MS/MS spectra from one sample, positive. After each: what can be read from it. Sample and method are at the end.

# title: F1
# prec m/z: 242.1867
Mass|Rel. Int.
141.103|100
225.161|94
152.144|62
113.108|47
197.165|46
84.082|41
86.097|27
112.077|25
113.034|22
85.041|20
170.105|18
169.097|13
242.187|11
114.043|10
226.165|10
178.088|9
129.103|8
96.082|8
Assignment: Ion C12H24N3O2+, likely [M+H]+ of C12H23N3O2; structure open. RT 2.9 min.
Chance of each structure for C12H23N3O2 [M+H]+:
- 3-(4-aminobutyl)-6-(2-methylpropyl)piperazine-2,5-dione, CC(C)CC1NC(=O)C(CCCCN)NC1=O, p=25%
- 3-(4-aminobutyl)-6-[(2S)-butan-2-yl]piperazine-2,5-dione, CCC(C)C1NC(=O)C(CCCCN)NC1=O (in silico), p=6%
- none of these, p=69%
Peak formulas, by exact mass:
- 84.082: C5H10N+
- 85.041: C3H5N2O+
- 86.097: C5H12N+
- 112.077: C6H10NO+
- 113.034: C4H5N2O2+
- 113.108: C6H13N2+
- 129.103: C6H13N2O+
- 141.103: C7H13N2O+
- 152.144: C10H18N+ (C2H6N2O2 lost)
- 169.097: C8H13N2O2+ (C4H11N lost)
- 197.165: C11H21N2O+ (CH3NO lost)
- 225.161: C12H21N2O2+ (NH3 lost)
- 242.187: precursor

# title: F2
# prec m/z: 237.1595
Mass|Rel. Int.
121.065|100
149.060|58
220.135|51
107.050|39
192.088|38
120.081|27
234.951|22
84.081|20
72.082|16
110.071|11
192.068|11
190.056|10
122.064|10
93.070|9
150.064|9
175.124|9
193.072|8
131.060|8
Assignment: Tentative composition C13H21N2O2+. This spectrum alone may not be enough to confirm it. RT 3.0 min.
Chance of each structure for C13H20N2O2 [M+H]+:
- NCCCCNC(=O)CCc1cccc(O)c1 (in silico), p=9%
- N-(4-aminobutyl)-3-(2-hydroxyphenyl)propanamide, NCCCCNC(=O)CCc1ccccc1O, p=3%
- none of these, p=88%
Peak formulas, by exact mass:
- 84.081: C5H10N+
- 93.070: C7H9+
- 107.050: C7H7O+
- 120.081: C8H10N+
- 121.065: C8H9O+
- 149.060: C9H9O2+ (C4H12N2 lost)
- 175.124: C11H15N2+ (C2H6O2 lost)

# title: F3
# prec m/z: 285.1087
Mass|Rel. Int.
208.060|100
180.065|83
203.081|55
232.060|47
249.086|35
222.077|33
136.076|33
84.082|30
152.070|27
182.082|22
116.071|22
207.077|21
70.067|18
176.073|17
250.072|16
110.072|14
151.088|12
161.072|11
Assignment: Precursor loses H2O + NH3 to 250.072. Fragments with one fitting formula: 136.076 C8H10NO+, 116.071 C5H10NO2+, 84.082 C5H10N+. Often a marker: 136.076 (tyrosine immonium), 84.082 (lysine or pipecolate immonium); isomers are possible. Formula: undetermined. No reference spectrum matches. RT 3.0 min.

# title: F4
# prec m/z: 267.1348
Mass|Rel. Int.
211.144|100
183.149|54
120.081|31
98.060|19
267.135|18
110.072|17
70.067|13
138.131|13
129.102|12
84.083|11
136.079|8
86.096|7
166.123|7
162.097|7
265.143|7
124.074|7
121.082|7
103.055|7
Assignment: [M+H]+ of C13H18N2O4; a weak lead is H-Thr-Phe-OH, CC(O)C(N)C(=O)NC(Cc1ccccc1)C(=O)O or something close to it. Class: Carboxylic acids and derivatives. A better scan would help confirm this. RT 3.0 min.
Chance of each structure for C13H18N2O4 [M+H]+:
- H-Thr-Phe-OH, CC(O)C(N)C(=O)NC(Cc1ccccc1)C(=O)O, p=20%
- none of these, p=80%
Peak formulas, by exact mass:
- 86.096: C5H12N+
- 98.060: C5H8NO+
- 103.055: C8H7+
- 120.081: C8H10N+
- 129.102: C6H13N2O+
- 166.123: C10H16NO+
- 183.149: C10H19N2O+ (C3O3 lost)
- 211.144: C11H19N2O2+ (C2O2 lost)
- 267.135: precursor

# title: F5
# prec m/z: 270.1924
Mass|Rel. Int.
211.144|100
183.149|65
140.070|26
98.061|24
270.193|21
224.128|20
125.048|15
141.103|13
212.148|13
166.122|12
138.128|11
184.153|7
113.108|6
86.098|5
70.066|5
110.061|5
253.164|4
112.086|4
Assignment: [M+H]+ of C12H23N5O2; a weak lead is cyclo(L-Leu-Arg), CC(C)CC1NC(=O)C(CCCNC(=N)N)NC1=O or something close to it. Class: Carboxylic acids and derivatives. RT 3.1 min.
Chance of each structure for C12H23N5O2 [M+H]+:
- cyclo(L-Leu-Arg), CC(C)CC1NC(=O)C(CCCNC(=N)N)NC1=O, p=41%
- CCC(C)C1NC(=O)C(CCCNC(=N)N)NC1=O (in silico), p=5%
- none of these, p=54%
Peak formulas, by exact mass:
- 70.066: C4H8N+
- 98.061: C5H8NO+
- 110.061: C6H8NO+
- 113.108: C6H13N2+
- 125.048: C6H7NO2+•
- 138.128: C9H16N+
- 140.070: C7H10NO2+
- 141.103: C7H13N2O+
- 166.122: C10H16NO+
- 183.149: C10H19N2O+ (C2H5N3O lost)
- 211.144: C11H19N2O2+ (CH5N3 lost)
- 270.193: precursor

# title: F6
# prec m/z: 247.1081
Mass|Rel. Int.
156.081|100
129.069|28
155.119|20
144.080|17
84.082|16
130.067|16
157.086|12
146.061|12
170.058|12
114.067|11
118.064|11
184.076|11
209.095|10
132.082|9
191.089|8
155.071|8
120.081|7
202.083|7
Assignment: Ion C13H15N2O3+, likely [M+H]+ of C13H14N2O3; structure open. RT 3.2 min.
Peak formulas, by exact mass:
- 120.081: C8H10N+
- 129.069: C10H9+
- 132.082: C9H10N+
- 144.080: C10H10N+
- 146.061: C9H8NO+
- 155.071: C8H11O3+ (C5H4N2 lost)
- 156.081: C11H10N+ (C2H5NO3 lost)
- 184.076: C12H10NO+ (CH5NO2 lost)

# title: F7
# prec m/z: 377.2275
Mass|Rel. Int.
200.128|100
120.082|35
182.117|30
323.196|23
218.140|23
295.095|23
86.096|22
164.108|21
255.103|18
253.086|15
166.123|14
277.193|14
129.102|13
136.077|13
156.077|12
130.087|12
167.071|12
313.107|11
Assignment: Precursor loses 3 H2O to 323.196. Fragments with one fitting formula: 167.071 C9H11O3+, 166.123 C10H16NO+, 164.108 C10H14NO+, 156.077 C6H10N3O2+, 130.087 C6H12NO2+, 129.102 C6H13N2O+, 86.096 C5H12N+. Often a marker: 86.096 (leucine or isoleucine immonium); isomers are possible. Formula: undetermined. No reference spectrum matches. RT 3.4 min.

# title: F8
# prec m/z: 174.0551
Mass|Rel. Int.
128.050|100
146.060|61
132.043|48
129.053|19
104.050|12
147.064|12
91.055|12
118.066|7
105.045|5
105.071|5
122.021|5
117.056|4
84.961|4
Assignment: [M+H-H2O]+ of C10H9NO3; best candidate, uncertain: (2-oxo-2,3-dihydro-1H-indol-3-yl)acetic acid, O=C(O)CC1C(O)=Nc2ccccc21. Another ion of the same compound would help confirm this. RT 3.5 min.
Peak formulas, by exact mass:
- 91.055: C7H7+ (C3HNO2 lost)
- 104.050: C7H6N+ (C3H2O2 lost)
- 118.066: C8H8N+ (C2O2 lost)
- 128.050: C9H6N+ (CH2O2 lost)
- 146.060: C9H8NO+ (CO lost)

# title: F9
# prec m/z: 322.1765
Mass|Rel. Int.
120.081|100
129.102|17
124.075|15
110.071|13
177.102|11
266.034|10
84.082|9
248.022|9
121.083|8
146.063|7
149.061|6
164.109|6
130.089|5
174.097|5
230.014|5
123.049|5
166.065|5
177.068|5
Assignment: Ion C16H24N3O4+, likely [M+H]+ of C16H23N3O4; structure open. Class: Carboxylic acids and derivatives. RT 3.6 min.
Chance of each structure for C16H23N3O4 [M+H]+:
- Phe-Gly-Val, CC(C)C(NC(=O)CNC(=O)C(N)Cc1ccccc1)C(=O)O, p=20%
- Gly-Phe-Val, CC(C)C(NC(=O)C(Cc1ccccc1)NC(=O)CN)C(=O)O, p=8%
- Phe-Val-Gly, CC(C)C(NC(=O)C(N)Cc1ccccc1)C(=O)NCC(=O)O, p=4%
- none of these, p=68%
Peak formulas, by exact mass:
- 110.071: C5H8N3+
- 120.081: C8H10N+
- 124.075: C7H10NO+
- 129.102: C6H13N2O+
- 149.061: C9H9O2+
- 166.065: C12H8N+
- 177.102: C10H13N2O+

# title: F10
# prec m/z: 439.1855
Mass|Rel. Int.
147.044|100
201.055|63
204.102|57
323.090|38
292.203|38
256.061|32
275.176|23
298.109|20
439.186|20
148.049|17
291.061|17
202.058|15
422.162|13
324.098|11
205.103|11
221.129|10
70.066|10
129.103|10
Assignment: Ion C24H27N2O6+, likely [M+H]+ of C24H26N2O6; structure open. RT 3.8 min.
Peak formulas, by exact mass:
- 70.066: C4H8N+
- 129.103: C6H13N2O+
- 147.044: C9H7O2+
- 201.055: C12H9O3+
- 204.102: C12H14NO2+
- 221.129: C12H17N2O2+
- 256.061: C14H10NO4+
- 275.176: C16H23N2O2+
- 291.061: C13H11N2O6+
- 298.109: C17H16NO4+
- 422.162: C24H24NO6+ (NH3 lost)
- 439.186: precursor

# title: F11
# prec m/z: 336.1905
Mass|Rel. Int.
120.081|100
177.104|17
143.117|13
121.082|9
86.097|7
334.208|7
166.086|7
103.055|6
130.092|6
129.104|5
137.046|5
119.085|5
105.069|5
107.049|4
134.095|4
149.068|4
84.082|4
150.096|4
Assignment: Ion C17H26N3O4+, likely [M+H]+ of C17H25N3O4; structure open. A better scan would help confirm this. RT 3.9 min.
Chance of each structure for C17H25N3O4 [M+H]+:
- Gly-Leu-Phe, CC(C)CC(NC(=O)CN)C(=O)NC(Cc1ccccc1)C(=O)O, p=12%
- Ala-Val-Phe, CC(N)C(=O)NC(C(=O)NC(Cc1ccccc1)C(=O)O)C(C)C, p=5%
- Val-Ala-Phe, CC(NC(=O)C(N)C(C)C)C(=O)NC(Cc1ccccc1)C(=O)O, p=5%
- Leu-Gly-Phe, CC(C)CC(N)C(=O)NCC(=O)NC(Cc1ccccc1)C(=O)O, p=3%
- none of these, p=75%
Peak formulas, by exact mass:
- 86.097: C5H12N+
- 103.055: C8H7+
- 107.049: C7H7O+
- 120.081: C8H10N+
- 143.117: C7H15N2O+
- 166.086: C9H12NO2+

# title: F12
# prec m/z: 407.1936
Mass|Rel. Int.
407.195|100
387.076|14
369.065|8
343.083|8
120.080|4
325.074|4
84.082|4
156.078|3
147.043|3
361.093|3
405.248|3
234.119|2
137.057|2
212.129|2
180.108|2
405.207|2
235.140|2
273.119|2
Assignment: Ion formula C22H28N2NaO4+; adduct and structure open. Another ion of the same compound would help confirm this. RT 4.2 min.

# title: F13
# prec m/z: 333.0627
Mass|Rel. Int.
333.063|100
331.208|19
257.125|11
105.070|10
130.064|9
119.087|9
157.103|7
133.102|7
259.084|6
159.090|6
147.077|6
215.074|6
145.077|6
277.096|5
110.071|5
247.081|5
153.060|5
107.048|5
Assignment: Ion formula C12H14N4NaO4S+; adduct and structure open. Another ion of the same compound would help confirm this. RT 4.5 min.

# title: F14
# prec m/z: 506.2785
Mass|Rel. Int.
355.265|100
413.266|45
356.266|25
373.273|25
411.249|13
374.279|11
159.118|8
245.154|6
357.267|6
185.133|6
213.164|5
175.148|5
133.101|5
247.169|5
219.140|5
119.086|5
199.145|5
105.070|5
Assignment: Fragments with one fitting formula: 159.118 C12H15+, 133.101 C10H13+. Formula: undetermined. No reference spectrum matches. RT 5.2 min.

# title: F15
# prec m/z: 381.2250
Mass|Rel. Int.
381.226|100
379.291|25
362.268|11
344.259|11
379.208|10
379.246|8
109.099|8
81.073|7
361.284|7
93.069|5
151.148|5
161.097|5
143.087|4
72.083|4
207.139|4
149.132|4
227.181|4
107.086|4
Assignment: Fragments with one fitting formula: 151.148 C11H19+, 149.132 C11H17+, 107.086 C8H11+. Formula: undetermined. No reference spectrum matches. RT 5.2 min.

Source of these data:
Species: Mus musculus
Instrument: maXis
Preparation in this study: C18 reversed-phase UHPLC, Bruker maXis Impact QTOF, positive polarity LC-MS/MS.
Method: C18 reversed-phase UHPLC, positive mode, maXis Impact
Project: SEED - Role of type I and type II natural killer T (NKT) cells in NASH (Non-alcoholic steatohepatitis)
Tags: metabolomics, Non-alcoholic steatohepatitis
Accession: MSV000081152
